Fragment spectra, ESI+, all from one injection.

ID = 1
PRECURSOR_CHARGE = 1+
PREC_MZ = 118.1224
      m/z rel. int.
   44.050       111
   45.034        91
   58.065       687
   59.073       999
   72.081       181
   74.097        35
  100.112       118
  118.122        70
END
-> [M+H]+ of C6H15NO, probably N,N-Diethylethanolamine, CCN(CC)CCO. Likely class: Organonitrogen compounds. RT 32.5 min.
Peaks:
  118.122 = C6H16NO+ precursor
  100.112 = C6H14N+ loss of H2O
  72.081 = C4H10N+ loss of C2H6O
  58.065 = C3H8N+ loss of C3H8O
  45.034 = C2H5O+ loss of C4H11N
  44.050 = C2H6N+ loss of C4H10O
Candidates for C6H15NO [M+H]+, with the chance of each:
  0.80 N,N-Diethylethanolamine, CCN(CC)CCO
  0.20 other

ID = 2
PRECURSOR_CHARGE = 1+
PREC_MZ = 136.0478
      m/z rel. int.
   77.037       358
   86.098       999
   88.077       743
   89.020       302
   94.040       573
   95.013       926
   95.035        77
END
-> Tentative composition C4H7N3NaO+. Another ion of the same compound would help confirm this. Some main peaks are unassigned, so the spectrum may be mixed. RT 32.6 min.

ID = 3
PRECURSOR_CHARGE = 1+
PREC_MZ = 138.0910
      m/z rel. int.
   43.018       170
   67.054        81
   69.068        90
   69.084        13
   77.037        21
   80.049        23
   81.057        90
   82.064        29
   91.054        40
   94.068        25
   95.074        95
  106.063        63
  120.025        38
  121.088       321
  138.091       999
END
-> Ion C8H12NO+, likely [M+H]+ of C8H11NO; structure open. RT 32.6 min.
Peaks:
  138.091 = C8H12NO+ precursor
  121.088 = C8H11N+•
  91.054 = C7H7+ loss of CH5NO
  82.064 = C5H8N+ loss of C3H4O
  80.049 = C5H6N+ loss of C3H6O
  67.054 = C5H7+ loss of C3H5NO
  43.018 = C2H3O+ loss of C6H9N

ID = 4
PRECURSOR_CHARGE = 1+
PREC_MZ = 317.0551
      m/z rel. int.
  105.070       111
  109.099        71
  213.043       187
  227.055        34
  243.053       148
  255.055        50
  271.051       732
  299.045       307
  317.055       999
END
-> Neutral losses: H2O to 299.045, CH2O2 to 271.051. By mass alone: 105.070 C8H9+. Tentative formulas, best first: C10H13N4O6S+ (85% of fragment height); C15H15ClNaO4+ (84% of fragment height). RT 32.6 min.

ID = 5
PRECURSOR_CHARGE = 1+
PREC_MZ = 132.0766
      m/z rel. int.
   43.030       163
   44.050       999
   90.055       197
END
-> [M+H]+ of C4H9N3O2; best candidate, uncertain: Creatine, CN(CC(=O)O)C(=N)N. Likely class: Carboxylic acids and derivatives. RT 32.7 min.
Peaks:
  90.055 = C3H8NO2+ loss of CH2N2
  44.050 = C2H6N+ loss of C2H4N2O2
Candidates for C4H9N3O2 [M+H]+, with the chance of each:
  0.61 Creatine, CN(CC(=O)O)C(=N)N
  0.39 other

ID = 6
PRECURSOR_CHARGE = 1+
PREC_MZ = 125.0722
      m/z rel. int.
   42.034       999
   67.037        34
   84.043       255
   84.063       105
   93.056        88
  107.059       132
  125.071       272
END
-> Ion C6H9N2O+, likely [M+H]+ of C6H8N2O; structure open. RT 32.7 min.
Peaks:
  125.071 = C6H9N2O+ precursor
  107.059 = C6H7N2+ loss of H2O
  84.043 = C4H6NO+ loss of C2H3N
  42.034 = C2H4N+ loss of C4H5NO
Candidates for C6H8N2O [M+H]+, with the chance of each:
  0.14 2,4-dimethyl-1H-pyrimidin-6-one, Cc1cc(=O)[nH]c(C)n1
  0.09 2,5-dimethyl-5H-pyrimidin-4-one, CC1=NC(=O)C(C)C=N1
  0.06 5-methyl-7,7a-dihydroimidazo[5,1-b][1,3]oxazole, CC1=NCC2OC=CN12
  0.05 7-methyl-1,4-dihydro-1,4-diazepin-5-one, CC1=CC(=O)NC=CN1
  0.66 other

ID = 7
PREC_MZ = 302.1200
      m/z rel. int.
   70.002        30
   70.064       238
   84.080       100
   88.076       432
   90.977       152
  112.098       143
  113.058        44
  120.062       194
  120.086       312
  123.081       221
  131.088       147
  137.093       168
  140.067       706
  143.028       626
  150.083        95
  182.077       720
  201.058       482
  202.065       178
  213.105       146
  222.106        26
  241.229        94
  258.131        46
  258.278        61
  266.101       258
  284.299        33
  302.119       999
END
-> Neutral losses: C6H10O5 to 140.067. By mass alone: 123.081 C8H11O+, 88.076 C4H10NO+, 84.080 C5H10N+, 70.064 C4H8N+. Often a marker: 70.064 (proline immonium); isomers are possible. RT 32.8 min.

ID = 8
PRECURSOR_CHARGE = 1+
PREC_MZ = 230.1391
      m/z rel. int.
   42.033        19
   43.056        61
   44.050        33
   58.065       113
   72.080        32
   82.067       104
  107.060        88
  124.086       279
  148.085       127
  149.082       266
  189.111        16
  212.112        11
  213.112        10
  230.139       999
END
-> Tentative composition C12H16N5+. RT 32.8 min.
Peaks:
  230.139 = C12H16N5+ precursor
  149.082 = C7H9N4+ loss of C5H7N
  124.086 = C6H10N3+
  107.060 = C6H7N2+
  72.080 = C4H10N+
  58.065 = C3H8N+
  44.050 = C2H6N+
  42.033 = C2H4N+

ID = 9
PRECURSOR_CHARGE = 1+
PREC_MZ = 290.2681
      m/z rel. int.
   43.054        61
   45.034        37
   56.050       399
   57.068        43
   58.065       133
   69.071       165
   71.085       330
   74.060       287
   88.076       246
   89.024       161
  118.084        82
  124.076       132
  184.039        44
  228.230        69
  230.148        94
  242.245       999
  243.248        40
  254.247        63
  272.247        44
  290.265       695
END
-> By mass alone: 89.024 C3H5O3+, 88.076 C4H10NO+, 74.060 C3H8NO+, 71.085 C5H11+, 69.071 C5H9+, 58.065 C3H8N+, 56.050 C3H6N+, 43.054 C3H7+. RT 32.8 min.

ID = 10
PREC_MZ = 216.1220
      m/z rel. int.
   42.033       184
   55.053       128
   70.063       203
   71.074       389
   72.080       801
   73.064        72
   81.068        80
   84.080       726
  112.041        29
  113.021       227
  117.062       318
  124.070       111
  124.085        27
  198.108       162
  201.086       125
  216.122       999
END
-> Tentative composition C10H18NO4+. RT 32.8 min.
Peaks:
  216.122 = C10H18NO4+ precursor
  84.080 = C5H10N+
  73.064 = C4H9O+
  72.080 = C4H10N+
  55.053 = C4H7+
  42.033 = C2H4N+

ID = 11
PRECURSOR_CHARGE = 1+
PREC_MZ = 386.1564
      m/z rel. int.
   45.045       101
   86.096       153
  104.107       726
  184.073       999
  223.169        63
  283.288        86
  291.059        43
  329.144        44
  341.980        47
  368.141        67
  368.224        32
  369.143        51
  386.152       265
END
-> Tentatively the lipid LPC 6:1;O2 (C14H28NO9P, [M+H]+). RT 33.0 min.
Peaks:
  184.073 = C5H15NO4P+
  104.107 = C5H14NO+
  86.096 = C5H12N+

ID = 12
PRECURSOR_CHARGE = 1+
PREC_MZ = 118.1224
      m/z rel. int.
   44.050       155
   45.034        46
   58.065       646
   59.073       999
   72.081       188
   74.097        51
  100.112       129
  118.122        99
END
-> [M+H]+ of C6H15NO, probably N,N-Diethylethanolamine, CCN(CC)CCO. Likely class: Organonitrogen compounds. RT 33.0 min.
Peaks:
  118.122 = C6H16NO+ precursor
  100.112 = C6H14N+ loss of H2O
  74.097 = C4H12N+ loss of C2H4O
  72.081 = C4H10N+ loss of C2H6O
  58.065 = C3H8N+ loss of C3H8O
  45.034 = C2H5O+ loss of C4H11N
  44.050 = C2H6N+ loss of C4H10O
Candidates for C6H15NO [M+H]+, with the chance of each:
  0.80 N,N-Diethylethanolamine, CCN(CC)CCO
  0.20 other

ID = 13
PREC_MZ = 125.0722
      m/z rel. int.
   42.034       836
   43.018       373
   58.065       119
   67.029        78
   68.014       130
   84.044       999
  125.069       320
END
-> By mass alone: 84.044 C4H6NO+, 68.014 C3H2NO+, 67.029 C3H3N2+, 58.065 C3H8N+, 43.018 C2H3O+, 42.034 C2H4N+. Often a marker: 84.044 (glutamate or glutamine fragment); isomers are possible. RT 33.1 min.

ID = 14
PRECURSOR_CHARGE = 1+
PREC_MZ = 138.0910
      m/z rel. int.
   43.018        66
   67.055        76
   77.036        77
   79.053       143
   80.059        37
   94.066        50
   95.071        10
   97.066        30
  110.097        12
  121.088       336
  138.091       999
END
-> Ion C8H12NO+, likely [M+H]+ of C8H11NO; structure open. RT 33.2 min.
Peaks:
  138.091 = C8H12NO+ precursor
  121.088 = C8H11N+•
  94.066 = C6H8N+ loss of C2H4O
  79.053 = C6H7+ loss of C2H5NO
  67.055 = C5H7+ loss of C3H5NO
  43.018 = C2H3O+ loss of C6H9N
Candidates, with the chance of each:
  0.25 2,4,6-Trimethylpyridine 1-oxide, Cc1cc(C)[n+]([O-])c(C)c1 as [M+H]+
  0.13 1-hydroxy-2,4,5-trimethylpyridin-1-ium, Cc1cc(C)[n+](O)cc1C as [M]+
  0.09 1-hydroxy-2,3,6-trimethylpyridin-1-ium, Cc1ccc(C)[n+](O)c1C as [M]+
  0.07 1-hydroxy-2,3,4-trimethylpyridin-1-ium, Cc1cc[n+](O)c(C)c1C as [M]+
  0.04 2,3,5-trimethyl-1-oxidopyridin-1-ium, Cc1cc(C)c(C)[n+]([O-])c1 as [M+H]+
  0.42 other

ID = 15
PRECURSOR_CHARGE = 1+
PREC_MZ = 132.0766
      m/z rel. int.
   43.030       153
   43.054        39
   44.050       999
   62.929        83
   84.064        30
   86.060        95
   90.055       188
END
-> Likely Creatine, CN(CC(=O)O)C(=N)N or a close isomer (C4H9N3O2, [M+H]+). Likely class: Carboxylic acids and derivatives. RT 33.2 min.
Peaks:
  90.055 = C3H8NO2+ loss of CH2N2
  44.050 = C2H6N+ loss of C2H4N2O2
Candidates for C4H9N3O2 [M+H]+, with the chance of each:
  0.45 Creatine, CN(CC(=O)O)C(=N)N
  0.55 other

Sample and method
Sample origin: Homo sapiens
Mass spectrometer: 6545 Q-TOF LC/MS
Project: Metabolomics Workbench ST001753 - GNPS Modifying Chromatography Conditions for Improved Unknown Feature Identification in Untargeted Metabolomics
